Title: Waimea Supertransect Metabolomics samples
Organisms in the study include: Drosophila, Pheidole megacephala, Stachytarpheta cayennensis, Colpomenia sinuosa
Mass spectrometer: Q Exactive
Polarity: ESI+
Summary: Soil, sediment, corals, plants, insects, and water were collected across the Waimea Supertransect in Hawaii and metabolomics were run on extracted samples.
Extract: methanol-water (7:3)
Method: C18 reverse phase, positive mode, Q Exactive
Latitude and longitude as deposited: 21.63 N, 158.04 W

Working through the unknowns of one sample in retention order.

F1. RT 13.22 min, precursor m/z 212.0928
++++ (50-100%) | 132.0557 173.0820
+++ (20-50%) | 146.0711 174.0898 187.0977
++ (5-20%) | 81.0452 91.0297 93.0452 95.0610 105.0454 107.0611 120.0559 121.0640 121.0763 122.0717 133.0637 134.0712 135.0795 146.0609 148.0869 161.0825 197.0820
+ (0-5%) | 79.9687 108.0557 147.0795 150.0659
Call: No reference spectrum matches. Candidate ion formulas, none certain: C11H10N5+ (89% of fragment height). Low-mass fragments fit 132.0557 C7H6N3+, 122.0717 C6H8N3+, 121.0763 C7H9N2+, 120.0559 C6H6N3+, 107.0611 C6H7N2+, 105.0454 C6H5N2+, 95.0610 C5H7N2+, 93.0452 C5H5N2+, 91.0297 C5H3N2+, 81.0452 C4H5N2+.

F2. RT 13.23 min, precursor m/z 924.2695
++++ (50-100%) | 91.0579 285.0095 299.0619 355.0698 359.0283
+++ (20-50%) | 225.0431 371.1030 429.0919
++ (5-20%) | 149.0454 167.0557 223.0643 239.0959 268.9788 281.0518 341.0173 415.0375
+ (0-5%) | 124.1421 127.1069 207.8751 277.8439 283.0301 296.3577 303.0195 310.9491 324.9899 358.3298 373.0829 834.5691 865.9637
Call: Reads as siloxane background ion. (p = 0.95)

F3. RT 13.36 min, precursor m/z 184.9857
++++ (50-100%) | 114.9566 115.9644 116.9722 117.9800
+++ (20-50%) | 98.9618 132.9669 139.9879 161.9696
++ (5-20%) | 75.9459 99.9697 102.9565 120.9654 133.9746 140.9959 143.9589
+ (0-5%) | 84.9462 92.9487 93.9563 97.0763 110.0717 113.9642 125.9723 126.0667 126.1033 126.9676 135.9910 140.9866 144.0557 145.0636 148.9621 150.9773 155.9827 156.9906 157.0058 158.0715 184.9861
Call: Reads as inorganic or metal-containing ion. (p = 0.80)

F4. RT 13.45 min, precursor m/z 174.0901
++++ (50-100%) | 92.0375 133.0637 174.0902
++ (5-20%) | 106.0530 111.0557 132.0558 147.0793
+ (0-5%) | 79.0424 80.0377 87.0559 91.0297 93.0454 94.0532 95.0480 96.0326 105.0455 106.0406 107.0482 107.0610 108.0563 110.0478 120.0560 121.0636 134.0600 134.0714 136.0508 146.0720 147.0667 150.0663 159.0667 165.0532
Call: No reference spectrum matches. No confident formula. Neutral losses: HCN to 147.0793. Low-mass fragments fit 134.0714 C7H8N3+, 132.0558 C7H6N3+.

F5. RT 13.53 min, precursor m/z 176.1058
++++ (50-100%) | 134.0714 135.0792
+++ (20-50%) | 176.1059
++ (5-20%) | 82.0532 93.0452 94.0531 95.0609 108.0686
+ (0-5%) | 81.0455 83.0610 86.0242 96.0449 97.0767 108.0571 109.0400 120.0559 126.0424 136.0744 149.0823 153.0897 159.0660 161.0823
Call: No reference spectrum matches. No confident formula. Low-mass fragments fit 134.0714 C7H8N3+.

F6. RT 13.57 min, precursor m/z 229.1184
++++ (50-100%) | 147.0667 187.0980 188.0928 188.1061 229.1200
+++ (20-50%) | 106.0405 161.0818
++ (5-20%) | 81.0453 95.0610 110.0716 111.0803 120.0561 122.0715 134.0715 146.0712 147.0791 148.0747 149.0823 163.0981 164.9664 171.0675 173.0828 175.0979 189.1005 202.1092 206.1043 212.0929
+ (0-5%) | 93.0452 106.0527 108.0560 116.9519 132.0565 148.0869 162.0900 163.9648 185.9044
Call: Ion formula probably C11H13N6+. (p = 0.57).
Annotated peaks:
  229.1200 C11H13N6+ precursor
  212.0929 C11H10N5+
  202.1092 C10H12N5+
  188.1061 C10H12N4+•
  188.0928 C9H10N5+
  187.0980 C10H11N4+
  175.0979 C9H11N4+
  173.0828 C9H9N4+
  171.0675 C9H7N4+
  163.0981 C8H11N4+
  161.0818 C8H9N4+
  149.0823 C7H9N4+
  148.0869 C8H10N3+
  147.0791 C8H9N3+•
  147.0667 C7H7N4+
  146.0712 C8H8N3+
  134.0715 C7H8N3+
  132.0565 C7H6N3+
  122.0715 C6H8N3+
  120.0561 C6H6N3+
  110.0716 C5H8N3+
  106.0405 C5H4N3+
  95.0610 C5H7N2+
  93.0452 C5H5N2+
  81.0453 C4H5N2+

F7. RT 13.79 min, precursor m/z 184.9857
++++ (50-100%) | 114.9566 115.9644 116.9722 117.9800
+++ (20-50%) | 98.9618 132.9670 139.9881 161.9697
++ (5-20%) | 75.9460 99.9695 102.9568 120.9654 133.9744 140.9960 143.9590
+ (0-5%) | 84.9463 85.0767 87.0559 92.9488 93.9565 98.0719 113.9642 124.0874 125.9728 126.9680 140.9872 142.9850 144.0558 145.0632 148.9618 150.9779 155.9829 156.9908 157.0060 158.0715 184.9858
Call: Reads as inorganic or metal-containing ion. (p = 0.80)

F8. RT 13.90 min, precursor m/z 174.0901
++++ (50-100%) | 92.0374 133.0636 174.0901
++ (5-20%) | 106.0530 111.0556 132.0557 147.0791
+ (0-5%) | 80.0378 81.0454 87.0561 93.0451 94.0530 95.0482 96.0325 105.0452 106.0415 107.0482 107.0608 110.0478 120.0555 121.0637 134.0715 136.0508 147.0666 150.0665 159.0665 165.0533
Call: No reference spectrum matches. No confident formula. Neutral losses: HCN to 147.0791. Low-mass fragments fit 134.0715 C7H8N3+, 132.0557 C7H6N3+.

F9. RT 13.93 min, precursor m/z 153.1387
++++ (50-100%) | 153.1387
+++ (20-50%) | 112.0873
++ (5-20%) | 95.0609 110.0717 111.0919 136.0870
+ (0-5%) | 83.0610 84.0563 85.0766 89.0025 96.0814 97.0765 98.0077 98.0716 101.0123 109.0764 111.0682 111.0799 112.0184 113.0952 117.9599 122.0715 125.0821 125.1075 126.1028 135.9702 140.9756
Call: Ion formula probably C9H17N2+. The call may need more than this one scan.

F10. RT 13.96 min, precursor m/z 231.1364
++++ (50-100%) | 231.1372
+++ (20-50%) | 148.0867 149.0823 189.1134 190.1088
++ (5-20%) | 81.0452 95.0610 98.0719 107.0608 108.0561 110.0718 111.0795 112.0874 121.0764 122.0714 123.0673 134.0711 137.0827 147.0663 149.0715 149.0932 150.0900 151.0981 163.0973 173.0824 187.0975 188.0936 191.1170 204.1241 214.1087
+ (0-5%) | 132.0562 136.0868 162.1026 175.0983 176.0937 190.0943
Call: Ion formula probably C11H15N6+. Another ion of the same compound would help confirm this. (p = 0.85).
Annotated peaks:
  231.1372 C11H15N6+ precursor
  214.1087 C11H12N5+
  204.1241 C10H14N5+
  191.1170 C9H13N5+•
  190.1088 C9H12N5+
  189.1134 C10H13N4+
  188.0936 C9H10N5+
  187.0975 C10H11N4+
  176.0937 C8H10N5+
  175.0983 C9H11N4+
  173.0824 C9H9N4+
  162.1026 C9H12N3+
  151.0981 C7H11N4+
  150.0900 C7H10N4+•
  149.0823 C7H9N4+
  148.0867 C8H10N3+
  147.0663 C7H7N4+
  137.0827 C6H9N4+
  136.0868 C7H10N3+
  134.0711 C7H8N3+
  132.0562 C7H6N3+
  123.0673 C5H7N4+
  122.0714 C6H8N3+
  121.0764 C7H9N2+
  112.0874 C5H10N3+
  110.0718 C5H8N3+
  108.0561 C5H6N3+
  107.0608 C6H7N2+
  98.0719 C4H8N3+
  95.0610 C5H7N2+
  81.0452 C4H5N2+

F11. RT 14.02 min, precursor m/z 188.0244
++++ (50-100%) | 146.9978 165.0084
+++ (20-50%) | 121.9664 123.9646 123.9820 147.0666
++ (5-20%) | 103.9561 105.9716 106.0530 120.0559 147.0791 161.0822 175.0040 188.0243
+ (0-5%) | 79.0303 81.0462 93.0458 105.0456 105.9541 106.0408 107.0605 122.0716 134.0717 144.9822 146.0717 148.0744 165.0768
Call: Probably not a sample metabolite as such: iron adduct ion, FeC5H12N2O2+. (p = 0.81)

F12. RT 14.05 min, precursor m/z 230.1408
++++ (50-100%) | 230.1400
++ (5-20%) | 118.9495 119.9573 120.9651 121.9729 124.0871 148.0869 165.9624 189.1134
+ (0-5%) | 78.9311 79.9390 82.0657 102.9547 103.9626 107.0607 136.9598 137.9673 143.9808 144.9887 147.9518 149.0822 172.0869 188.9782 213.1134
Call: Ion formula probably C12H16N5+.

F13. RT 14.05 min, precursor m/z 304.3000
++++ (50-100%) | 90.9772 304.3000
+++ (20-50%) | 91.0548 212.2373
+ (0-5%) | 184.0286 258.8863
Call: Composition C21H38N+; not identified further. Likely class: Benzene and substituted derivatives. (p = 1.00).
Annotated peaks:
  304.3000 C21H38N+ precursor
  212.2373 C14H30N+
  91.0548 C7H7+

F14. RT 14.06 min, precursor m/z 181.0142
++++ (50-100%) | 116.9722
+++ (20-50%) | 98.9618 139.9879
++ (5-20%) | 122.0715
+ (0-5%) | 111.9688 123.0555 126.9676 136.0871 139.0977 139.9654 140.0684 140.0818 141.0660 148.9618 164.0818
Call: Reads as inorganic or metal-containing ion. (p = 0.80)

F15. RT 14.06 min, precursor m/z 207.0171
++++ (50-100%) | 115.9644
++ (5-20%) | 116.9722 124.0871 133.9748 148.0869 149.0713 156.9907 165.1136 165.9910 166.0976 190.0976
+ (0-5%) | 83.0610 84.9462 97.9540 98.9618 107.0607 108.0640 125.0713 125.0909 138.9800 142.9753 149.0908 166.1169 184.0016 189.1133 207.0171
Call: Reads as inorganic or metal-containing ion. A better scan would help confirm this. (p = 0.76)

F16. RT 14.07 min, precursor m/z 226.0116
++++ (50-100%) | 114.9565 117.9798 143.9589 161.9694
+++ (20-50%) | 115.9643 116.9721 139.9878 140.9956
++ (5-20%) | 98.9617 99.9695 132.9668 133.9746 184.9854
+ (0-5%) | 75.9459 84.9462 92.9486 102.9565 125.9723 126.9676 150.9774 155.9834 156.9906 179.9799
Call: Reads as inorganic or metal-containing ion. (p = 0.80)
